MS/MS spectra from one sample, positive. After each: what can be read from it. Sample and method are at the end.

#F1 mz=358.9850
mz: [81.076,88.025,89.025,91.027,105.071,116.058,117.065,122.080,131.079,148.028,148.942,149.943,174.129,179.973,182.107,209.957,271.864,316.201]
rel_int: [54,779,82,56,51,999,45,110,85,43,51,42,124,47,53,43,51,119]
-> Fragments with one fitting formula: 105.071 C8H9+, 89.025 C3H5O3+. No confident formula. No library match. It comes off at 374 s.

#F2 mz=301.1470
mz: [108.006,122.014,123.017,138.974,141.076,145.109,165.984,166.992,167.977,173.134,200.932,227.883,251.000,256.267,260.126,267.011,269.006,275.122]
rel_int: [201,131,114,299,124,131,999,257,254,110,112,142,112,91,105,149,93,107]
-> Fragments with one fitting formula: 173.134 C13H17+, 145.109 C5H13N4O+. No confident formula. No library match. It comes off at 397 s.

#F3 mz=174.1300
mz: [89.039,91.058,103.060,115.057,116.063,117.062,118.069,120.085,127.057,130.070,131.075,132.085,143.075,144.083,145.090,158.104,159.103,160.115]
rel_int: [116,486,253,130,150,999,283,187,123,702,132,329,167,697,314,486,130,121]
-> Ion formula probably C12H16N+. A better scan would help confirm this. Much of the strong signal is not assigned to this ion. It comes off at 408 s.

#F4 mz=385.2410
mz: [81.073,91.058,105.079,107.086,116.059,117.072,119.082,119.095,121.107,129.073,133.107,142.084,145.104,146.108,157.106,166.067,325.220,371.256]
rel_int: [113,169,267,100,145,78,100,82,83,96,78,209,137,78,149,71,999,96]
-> Ion formula probably C24H33O4+. Much of the strong signal is not assigned to this ion. It comes off at 411 s.

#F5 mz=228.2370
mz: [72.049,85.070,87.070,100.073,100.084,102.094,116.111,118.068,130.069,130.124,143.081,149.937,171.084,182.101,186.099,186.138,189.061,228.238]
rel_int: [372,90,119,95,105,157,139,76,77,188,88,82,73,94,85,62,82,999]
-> No confident formula. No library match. It comes off at 412 s.

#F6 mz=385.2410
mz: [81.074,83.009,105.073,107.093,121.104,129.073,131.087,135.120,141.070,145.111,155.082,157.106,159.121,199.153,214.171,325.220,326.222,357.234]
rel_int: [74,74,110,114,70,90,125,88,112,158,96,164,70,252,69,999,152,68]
ion: [null,null,null,null,null,null,"C10H11+",null,"C11H9+",null,null,null,null,null,null,"C22H29O2+ (C2H4O2 lost)",null,null]
-> Ion formula probably C24H33O4+. It comes off at 413 s.
Ranked candidates for C24H32O4 [M+H]+: CC(=O)OC1C=C2C=CC3C(CCC4(C)C3CCC43CCC(=O)O3)C2(C)CC1 14%; CC(=O)OC1CCC2C3CCC4Cc5oc(=O)ccc5CC4(C)C3CCC12C 5%; CC(=O)OC1CCC2(C)C(=CCC3C2CCC2(C)C(=C(O)C=O)C4CC4C32)C1 3%; something else 78%

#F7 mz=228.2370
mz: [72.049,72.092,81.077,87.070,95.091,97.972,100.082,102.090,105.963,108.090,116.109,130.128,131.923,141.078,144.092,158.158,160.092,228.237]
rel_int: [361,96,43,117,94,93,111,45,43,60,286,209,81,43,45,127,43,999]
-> No confident formula. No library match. It comes off at 413 s.

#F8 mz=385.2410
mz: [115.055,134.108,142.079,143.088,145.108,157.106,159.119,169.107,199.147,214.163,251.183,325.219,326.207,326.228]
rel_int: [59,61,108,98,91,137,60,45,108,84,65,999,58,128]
ion: ["C9H7+",null,"C11H10+•",null,null,null,null,null,null,null,null,"C22H29O2+ (C2H4O2 lost)",null,"C22H30O2+•"]
-> Ion formula probably C24H33O4+. It comes off at 414 s.
Ranked candidates for C24H32O4 [M+H]+: CC(=O)OC1C=C2C=CC3C(CCC4(C)C3CCC43CCC(=O)O3)C2(C)CC1 7%; C=C1OC(=O)C2CC3C4CC=C5CC(OC(C)=O)CCC5(C)C4CCC3(C)C12 3%; something else 90%

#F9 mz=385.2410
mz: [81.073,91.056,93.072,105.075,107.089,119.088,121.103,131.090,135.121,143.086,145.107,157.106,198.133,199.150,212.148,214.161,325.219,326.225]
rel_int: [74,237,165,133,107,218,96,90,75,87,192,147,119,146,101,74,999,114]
ion: [null,"C7H7+",null,null,null,null,"C9H13+",null,null,"C11H11+",null,null,null,"C15H19+",null,null,"C22H29O2+ (C2H4O2 lost)",null]
-> Ion C24H33O4+, likely [M+H]+ of C24H32O4; structure open. It comes off at 414 s.
Ranked candidates for C24H32O4 [M+H]+: Resibufogenin, CC12CCC(O)CC1CCC1C2CCC2(C)C(c3ccc(=O)oc3)CC3OC312 36%; CC(=O)OC1C=C2C=CC3C(CCC4(C)C3CCC43CCC(=O)O3)C2(C)CC1 8%; Desfuranoazadiradione, CC(=O)OC1CC2C(C)(C)C(=O)C=CC2(C)C2CCC3(C)CC(=O)C=C3C12C 7%; something else 49%

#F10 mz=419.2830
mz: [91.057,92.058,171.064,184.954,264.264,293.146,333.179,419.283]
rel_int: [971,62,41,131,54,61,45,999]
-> Ion formula probably C25H39O5+. A better scan would help confirm this. Much of the strong signal is not assigned to this ion. It comes off at 415 s.

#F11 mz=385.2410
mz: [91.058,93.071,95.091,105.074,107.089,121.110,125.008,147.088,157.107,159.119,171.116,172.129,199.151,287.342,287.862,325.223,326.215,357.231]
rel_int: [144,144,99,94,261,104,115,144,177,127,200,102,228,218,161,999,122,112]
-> Ion formula probably C24H33O4+. Much of the strong signal is not assigned to this ion. It comes off at 415 s.

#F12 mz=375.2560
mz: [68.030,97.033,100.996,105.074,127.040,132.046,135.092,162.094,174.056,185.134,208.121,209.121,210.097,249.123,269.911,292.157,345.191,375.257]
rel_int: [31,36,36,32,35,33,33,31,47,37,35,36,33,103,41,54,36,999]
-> Ion formula probably C23H35O4+. A better scan would help confirm this. It comes off at 417 s.

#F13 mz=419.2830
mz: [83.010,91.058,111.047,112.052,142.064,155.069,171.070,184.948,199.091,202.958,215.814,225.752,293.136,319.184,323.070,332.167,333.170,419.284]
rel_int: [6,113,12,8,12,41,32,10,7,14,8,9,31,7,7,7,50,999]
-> Ion formula probably C25H39O5+. It comes off at 418 s.

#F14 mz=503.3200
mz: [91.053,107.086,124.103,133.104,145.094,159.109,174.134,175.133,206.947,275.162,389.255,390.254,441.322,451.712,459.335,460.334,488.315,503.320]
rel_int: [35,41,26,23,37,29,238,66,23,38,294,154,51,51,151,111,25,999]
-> Fragments with one fitting formula: 107.086 C8H11+. No confident formula. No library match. It comes off at 420 s.

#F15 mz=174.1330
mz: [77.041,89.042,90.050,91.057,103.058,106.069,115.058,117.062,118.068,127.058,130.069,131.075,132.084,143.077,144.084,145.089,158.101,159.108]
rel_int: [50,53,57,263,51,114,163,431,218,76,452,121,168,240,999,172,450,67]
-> Neutral losses: C3H9N to 115.058, C5H8 to 106.069. Candidate ion formulas, none certain: C9H20NS+ (score 0.43, explains 60%). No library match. It comes off at 420 s.

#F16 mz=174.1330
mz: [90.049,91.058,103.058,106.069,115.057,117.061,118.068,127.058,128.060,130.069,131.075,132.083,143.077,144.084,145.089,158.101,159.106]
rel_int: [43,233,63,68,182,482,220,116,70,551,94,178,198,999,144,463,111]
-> Candidate ion formulas, none certain: C9H20NS+ (score 0.48, explains 58%). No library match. It comes off at 422 s.

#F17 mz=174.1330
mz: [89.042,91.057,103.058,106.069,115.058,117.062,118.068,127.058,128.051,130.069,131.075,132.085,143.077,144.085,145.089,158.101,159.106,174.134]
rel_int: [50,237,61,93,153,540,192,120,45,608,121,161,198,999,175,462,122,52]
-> Neutral losses: C3H6 to 132.085. Candidate ion formulas, none certain: C9H20NS+ (score 0.40, explains 59%). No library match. It comes off at 423 s.

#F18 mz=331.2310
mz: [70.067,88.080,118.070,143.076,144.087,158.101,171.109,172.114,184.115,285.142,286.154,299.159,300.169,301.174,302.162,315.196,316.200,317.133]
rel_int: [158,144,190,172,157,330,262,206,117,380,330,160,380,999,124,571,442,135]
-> No confident formula. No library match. It comes off at 423 s.

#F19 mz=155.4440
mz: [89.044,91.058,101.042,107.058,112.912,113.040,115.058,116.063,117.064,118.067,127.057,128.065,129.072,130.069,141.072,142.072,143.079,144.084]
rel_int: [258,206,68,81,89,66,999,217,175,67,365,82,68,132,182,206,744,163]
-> No confident formula. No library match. It comes off at 424 s.

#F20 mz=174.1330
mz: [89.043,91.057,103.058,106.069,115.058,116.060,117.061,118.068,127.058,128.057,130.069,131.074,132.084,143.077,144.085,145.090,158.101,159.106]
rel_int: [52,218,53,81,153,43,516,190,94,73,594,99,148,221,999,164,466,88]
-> Neutral losses: C3H9N to 115.058. Candidate ion formulas, none certain: C9H20NS+ (score 0.49, explains 58%). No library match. It comes off at 424 s.

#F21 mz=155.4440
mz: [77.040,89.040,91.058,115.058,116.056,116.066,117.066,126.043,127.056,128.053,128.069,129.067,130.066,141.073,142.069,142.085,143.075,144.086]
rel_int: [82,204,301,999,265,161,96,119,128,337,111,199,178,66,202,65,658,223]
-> No confident formula. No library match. It comes off at 425 s.

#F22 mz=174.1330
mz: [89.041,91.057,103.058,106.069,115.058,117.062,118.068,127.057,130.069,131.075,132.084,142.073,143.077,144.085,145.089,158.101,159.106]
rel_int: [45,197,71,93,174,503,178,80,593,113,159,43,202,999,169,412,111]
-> Neutral losses: C3H9N to 115.058. Candidate ion formulas, none certain: C9H20NS+ (score 0.50, explains 56%). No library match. It comes off at 425 s.

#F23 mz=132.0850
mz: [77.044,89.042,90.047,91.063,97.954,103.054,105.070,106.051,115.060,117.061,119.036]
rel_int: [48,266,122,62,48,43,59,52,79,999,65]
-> Candidate ion formulas, none certain: C6H14NS+ (score 0.39, explains 29%). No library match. It comes off at 425 s.

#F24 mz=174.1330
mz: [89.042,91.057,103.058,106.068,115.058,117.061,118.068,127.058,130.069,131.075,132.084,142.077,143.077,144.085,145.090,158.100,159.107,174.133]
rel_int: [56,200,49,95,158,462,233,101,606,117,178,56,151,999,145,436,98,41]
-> Candidate ion formulas, none certain: C9H20NS+ (score 0.52, explains 49%). The first would be C9H19NS as [M+H]+. Under C9H20NS+: fragments: 158.100 C8H16NS+, 144.085 C7H14NS+, 132.084 C6H14NS+, 130.069 C6H12NS+, 115.058 C6H11S+, 103.058 C5H11S+, 89.042 C4H9S+. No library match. It comes off at 426 s.

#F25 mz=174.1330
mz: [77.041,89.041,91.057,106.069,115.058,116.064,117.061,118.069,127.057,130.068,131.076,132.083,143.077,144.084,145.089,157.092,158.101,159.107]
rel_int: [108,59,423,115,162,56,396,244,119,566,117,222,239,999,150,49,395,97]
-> Neutral losses: C4H8 to 118.069, C5H8 to 106.069. No confident formula. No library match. It comes off at 427 s.

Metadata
Source: Bacillus velezensis
Acquired on: Xevo G2 Q-Tof
Preparation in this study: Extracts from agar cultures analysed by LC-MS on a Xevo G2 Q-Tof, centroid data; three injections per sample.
Sample: treatment: monoculture (no co-culture partner); medium: PDA
Study: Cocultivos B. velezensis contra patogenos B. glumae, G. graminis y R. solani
Tags: coculture
